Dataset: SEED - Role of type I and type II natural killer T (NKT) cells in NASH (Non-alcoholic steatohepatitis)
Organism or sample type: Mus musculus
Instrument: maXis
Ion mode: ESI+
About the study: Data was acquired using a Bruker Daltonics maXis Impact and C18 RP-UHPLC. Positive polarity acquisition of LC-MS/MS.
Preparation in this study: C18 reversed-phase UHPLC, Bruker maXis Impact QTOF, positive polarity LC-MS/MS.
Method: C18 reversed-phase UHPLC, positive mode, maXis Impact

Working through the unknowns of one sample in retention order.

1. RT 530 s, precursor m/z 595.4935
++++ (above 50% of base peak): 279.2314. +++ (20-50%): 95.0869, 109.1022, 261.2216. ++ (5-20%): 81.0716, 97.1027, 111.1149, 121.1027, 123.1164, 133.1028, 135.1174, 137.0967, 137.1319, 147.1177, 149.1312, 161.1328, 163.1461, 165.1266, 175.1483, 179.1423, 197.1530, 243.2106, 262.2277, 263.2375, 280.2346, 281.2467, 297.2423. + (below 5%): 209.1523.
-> Ion formula C36H67O6+; adduct and structure open. A better scan would help confirm this.

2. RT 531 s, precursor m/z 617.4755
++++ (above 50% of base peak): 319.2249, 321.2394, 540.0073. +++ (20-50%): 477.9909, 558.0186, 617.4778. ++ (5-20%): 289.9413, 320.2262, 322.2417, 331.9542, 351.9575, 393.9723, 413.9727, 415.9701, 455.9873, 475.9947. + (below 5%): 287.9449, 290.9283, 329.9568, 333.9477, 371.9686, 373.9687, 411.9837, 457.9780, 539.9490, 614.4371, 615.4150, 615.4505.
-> Tentative composition C36H66NaO6+. A better scan would help confirm this.

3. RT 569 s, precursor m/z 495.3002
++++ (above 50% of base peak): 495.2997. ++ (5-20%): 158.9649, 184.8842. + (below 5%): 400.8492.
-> Tentative composition C33H39N2O2+. A better scan would help confirm this.

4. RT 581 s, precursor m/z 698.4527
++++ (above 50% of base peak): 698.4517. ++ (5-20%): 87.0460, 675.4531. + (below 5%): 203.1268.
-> Reads as siloxane background ion. A better scan would help confirm this. Confidence 0.93.

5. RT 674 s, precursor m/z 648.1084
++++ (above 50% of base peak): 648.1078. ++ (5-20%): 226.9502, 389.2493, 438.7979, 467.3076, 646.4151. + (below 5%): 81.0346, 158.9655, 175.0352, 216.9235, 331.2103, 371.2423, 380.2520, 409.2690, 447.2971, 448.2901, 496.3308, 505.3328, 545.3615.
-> Reads as inorganic or metal-containing ion. A better scan would help confirm this. Confidence 0.78.

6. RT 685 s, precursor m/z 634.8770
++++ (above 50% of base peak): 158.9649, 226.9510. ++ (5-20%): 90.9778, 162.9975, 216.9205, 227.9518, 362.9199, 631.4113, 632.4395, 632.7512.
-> Reads as inorganic or metal-containing ion. Confidence 0.80.

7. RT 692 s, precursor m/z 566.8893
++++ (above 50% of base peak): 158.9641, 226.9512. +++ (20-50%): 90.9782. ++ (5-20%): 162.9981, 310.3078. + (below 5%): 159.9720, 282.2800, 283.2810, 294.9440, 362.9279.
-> Reads as inorganic or metal-containing ion. Confidence 0.80.

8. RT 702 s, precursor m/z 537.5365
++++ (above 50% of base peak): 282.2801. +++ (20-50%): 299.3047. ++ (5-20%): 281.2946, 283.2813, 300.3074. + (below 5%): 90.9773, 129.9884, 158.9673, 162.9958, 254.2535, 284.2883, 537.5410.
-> [M+H]+ of C34H68N2O2; a weak lead is N-[2-(hexadecanoylamino)ethyl]hexadecanamide, CCCCCCCCCCCCCCCC(=O)NCCNC(=O)CCCCCCCCCCCCCCC or something close to it. Likely class: Fatty Acyls. A better scan would help confirm this. Confidence 0.67.
Candidates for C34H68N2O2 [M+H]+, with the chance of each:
N-[2-(hexadecanoylamino)ethyl]hexadecanamide, CCCCCCCCCCCCCCCC(=O)NCCNC(=O)CCCCCCCCCCCCCCC: 0.67
not listed: 0.33
Annotated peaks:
537.5410 C34H69N2O2+ (precursor)
282.2801 C18H36NO+

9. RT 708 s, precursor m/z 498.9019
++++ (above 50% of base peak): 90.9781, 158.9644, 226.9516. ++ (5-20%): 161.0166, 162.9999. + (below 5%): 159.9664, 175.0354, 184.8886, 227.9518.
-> Likely salt cluster ion: C7H3O10F6Na6+. Confidence 0.96.

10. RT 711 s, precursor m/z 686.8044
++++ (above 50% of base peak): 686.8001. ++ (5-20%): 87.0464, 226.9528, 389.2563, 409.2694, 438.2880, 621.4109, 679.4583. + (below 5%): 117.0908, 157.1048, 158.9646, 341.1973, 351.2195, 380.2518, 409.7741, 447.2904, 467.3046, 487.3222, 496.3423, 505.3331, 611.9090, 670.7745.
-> Reads as inorganic or metal-containing ion. A better scan would help confirm this. Confidence 0.77.

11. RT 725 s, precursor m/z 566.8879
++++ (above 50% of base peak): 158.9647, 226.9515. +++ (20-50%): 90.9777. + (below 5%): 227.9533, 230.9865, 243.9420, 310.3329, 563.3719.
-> Reads as inorganic or metal-containing ion. Confidence 0.80.

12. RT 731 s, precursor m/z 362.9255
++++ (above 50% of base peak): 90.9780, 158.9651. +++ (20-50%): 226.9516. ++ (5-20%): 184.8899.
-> Reads as inorganic or metal-containing ion. Confidence 0.80.

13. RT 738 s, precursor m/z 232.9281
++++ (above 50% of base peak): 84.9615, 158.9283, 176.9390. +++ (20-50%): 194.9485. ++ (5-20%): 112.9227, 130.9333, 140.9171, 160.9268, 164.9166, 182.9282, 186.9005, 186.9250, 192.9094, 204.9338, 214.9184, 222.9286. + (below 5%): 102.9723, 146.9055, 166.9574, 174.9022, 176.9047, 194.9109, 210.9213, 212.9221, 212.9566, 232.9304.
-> Reads as inorganic or metal-containing ion. Confidence 0.80.

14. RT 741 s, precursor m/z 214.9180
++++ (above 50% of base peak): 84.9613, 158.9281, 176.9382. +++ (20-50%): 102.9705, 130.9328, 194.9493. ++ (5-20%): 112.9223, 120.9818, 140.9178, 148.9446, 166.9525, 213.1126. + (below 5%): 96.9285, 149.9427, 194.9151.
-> Reads as inorganic or metal-containing ion. Confidence 0.80.

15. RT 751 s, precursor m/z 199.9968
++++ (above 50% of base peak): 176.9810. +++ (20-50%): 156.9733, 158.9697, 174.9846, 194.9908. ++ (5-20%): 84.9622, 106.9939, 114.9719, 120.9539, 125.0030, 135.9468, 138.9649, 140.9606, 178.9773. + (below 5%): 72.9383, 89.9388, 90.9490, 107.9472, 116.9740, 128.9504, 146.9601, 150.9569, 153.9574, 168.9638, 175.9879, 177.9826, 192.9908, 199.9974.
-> Reads as inorganic or metal-containing ion. Confidence 0.80.
